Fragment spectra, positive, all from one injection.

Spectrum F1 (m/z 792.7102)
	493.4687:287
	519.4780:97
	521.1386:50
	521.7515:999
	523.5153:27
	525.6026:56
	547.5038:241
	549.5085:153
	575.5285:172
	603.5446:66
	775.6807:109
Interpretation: Ion formula probably C49H94NO6+. Some main peaks are unassigned, so the spectrum may be mixed. RT 26.8 min.

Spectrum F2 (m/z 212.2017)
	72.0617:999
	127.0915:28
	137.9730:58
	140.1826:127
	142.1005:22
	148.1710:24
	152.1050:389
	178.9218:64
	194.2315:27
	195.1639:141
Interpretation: Composition C13H26NO+; not identified further. A better scan would help confirm this. Some main peaks are unassigned, so the spectrum may be mixed. RT 26.8 min.

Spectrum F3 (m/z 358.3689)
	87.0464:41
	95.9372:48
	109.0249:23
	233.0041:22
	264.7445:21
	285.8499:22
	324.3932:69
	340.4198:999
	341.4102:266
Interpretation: Ion formula probably C22H48NO2+. Some main peaks are unassigned, so the spectrum may be mixed. RT 26.9 min.

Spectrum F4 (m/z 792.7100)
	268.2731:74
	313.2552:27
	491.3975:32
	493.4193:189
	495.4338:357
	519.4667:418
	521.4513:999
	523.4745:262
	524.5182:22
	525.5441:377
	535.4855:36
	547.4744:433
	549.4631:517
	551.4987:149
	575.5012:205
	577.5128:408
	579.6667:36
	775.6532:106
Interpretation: Composition C49H94NO6+; not identified further. RT 26.9 min.

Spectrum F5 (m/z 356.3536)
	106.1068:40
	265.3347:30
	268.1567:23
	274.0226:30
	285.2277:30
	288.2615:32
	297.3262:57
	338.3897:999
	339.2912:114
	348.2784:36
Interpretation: Ion formula probably C22H46NO2+. Some main peaks are unassigned, so the spectrum may be mixed. RT 26.9 min.

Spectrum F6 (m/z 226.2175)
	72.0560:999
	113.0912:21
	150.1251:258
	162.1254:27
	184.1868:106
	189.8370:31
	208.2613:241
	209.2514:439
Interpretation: Ion formula probably C14H28NO+. A better scan would help confirm this. Some main peaks are unassigned, so the spectrum may be mixed. RT 27.0 min.

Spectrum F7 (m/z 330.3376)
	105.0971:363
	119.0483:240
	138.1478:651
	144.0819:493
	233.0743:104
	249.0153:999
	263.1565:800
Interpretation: Ion formula probably C20H44NO2+. Some main peaks are unassigned, so the spectrum may be mixed. RT 27.0 min.

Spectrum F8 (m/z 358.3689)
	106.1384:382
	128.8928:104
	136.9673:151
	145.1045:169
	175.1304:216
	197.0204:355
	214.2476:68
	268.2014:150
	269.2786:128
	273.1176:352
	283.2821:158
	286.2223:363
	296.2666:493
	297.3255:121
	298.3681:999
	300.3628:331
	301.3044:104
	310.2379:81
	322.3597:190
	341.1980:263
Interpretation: Ion formula probably C22H48NO2+. RT 27.0 min.

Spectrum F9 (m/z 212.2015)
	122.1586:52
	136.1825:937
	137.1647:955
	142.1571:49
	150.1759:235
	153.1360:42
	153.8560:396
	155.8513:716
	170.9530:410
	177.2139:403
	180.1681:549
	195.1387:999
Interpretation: Ion formula probably C13H26NO+. Some main peaks are unassigned, so the spectrum may be mixed. RT 27.1 min.

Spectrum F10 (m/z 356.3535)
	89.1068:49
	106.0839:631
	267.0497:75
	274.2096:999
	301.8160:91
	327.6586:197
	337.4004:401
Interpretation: Ion formula probably C22H46NO2+. Some main peaks are unassigned, so the spectrum may be mixed. RT 27.1 min.

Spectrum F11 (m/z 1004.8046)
	146.9824:999 (C2H5NaO4P+)
	265.2536:22
	461.4740:31
	467.2547:49 (C23H41NaO6P+)
	799.7566:421
	821.7385:761
	945.7311:272 (C55H103NaO8P+ loss of C3H9N)
	1004.8122:230 (precursor)
Interpretation: Likely formula C58H112NO8P ([M+Na]+, ion C58H112NNaO8P+). Likely class: Glycerophospholipids. RT 27.1 min.

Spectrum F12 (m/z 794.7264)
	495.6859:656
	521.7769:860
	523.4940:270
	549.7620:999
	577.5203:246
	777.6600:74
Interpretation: Ion formula probably C49H96NO6+. Some main peaks are unassigned, so the spectrum may be mixed. RT 27.2 min.

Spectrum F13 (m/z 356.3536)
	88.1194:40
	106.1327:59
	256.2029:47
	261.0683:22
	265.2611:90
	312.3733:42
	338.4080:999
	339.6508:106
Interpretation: Composition C22H46NO2+; not identified further. Some main peaks are unassigned, so the spectrum may be mixed. RT 27.3 min.

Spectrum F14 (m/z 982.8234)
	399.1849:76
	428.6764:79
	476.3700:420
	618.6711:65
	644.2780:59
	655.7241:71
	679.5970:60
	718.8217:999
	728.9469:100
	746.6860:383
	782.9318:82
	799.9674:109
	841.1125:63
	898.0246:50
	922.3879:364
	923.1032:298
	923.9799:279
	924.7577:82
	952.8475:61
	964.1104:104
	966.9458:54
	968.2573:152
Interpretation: Composition C58H113NO8P+; not identified further. This ion alone may not settle the call. RT 27.3 min.

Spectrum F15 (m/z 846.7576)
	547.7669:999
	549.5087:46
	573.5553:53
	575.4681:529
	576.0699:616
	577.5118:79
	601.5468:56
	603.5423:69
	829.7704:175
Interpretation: Ion formula probably C53H100NO6+. Some main peaks are unassigned, so the spectrum may be mixed. RT 27.3 min.

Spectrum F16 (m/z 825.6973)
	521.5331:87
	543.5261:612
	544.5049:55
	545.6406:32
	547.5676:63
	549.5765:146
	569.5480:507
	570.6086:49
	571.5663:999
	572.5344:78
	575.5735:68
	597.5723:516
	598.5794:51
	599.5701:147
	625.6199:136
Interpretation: Composition C51H94NaO6+; not identified further. A better scan would help confirm this. RT 27.3 min.

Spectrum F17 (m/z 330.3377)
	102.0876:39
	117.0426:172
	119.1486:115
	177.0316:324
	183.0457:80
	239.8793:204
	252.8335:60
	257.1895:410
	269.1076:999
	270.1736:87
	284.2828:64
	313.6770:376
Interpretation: Ion formula probably C20H44NO2+. Some main peaks are unassigned, so the spectrum may be mixed. RT 27.3 min.

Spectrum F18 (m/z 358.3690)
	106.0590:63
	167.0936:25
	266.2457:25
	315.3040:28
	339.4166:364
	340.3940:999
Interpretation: Ion formula probably C22H48NO2+. Some main peaks are unassigned, so the spectrum may be mixed. RT 27.4 min.

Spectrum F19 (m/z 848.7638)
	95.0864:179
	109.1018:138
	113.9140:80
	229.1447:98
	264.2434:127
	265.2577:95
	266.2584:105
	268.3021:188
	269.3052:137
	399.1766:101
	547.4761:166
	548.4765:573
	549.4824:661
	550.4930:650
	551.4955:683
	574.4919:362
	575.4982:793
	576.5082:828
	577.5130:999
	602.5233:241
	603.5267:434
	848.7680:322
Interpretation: Ion formula probably C53H100NO6+. What was isolated is the M+2 isotope of that ion. RT 27.4 min.

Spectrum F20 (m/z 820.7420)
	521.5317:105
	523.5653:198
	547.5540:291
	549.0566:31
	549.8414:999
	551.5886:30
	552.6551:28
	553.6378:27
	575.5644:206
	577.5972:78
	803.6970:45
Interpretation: Ion formula probably C51H98NO6+. Some main peaks are unassigned, so the spectrum may be mixed. RT 27.4 min.

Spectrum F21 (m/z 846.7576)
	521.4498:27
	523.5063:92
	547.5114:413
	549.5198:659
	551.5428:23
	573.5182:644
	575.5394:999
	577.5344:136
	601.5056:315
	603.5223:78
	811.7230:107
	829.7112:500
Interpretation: Ion formula probably C53H100NO6+. RT 27.4 min.

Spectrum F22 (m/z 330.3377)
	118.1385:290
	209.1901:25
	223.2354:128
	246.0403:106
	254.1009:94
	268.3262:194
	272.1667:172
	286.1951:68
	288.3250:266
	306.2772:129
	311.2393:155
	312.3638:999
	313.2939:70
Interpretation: Ion formula probably C20H44NO2+. Some main peaks are unassigned, so the spectrum may be mixed. RT 27.5 min.

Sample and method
Sample origin: Homo sapiens
MS platform: LTQ Orbitrap Velos
Treatment: viral protein S plasmid
Material: cells
Time: 48 h
Strain: HEK293T
Project: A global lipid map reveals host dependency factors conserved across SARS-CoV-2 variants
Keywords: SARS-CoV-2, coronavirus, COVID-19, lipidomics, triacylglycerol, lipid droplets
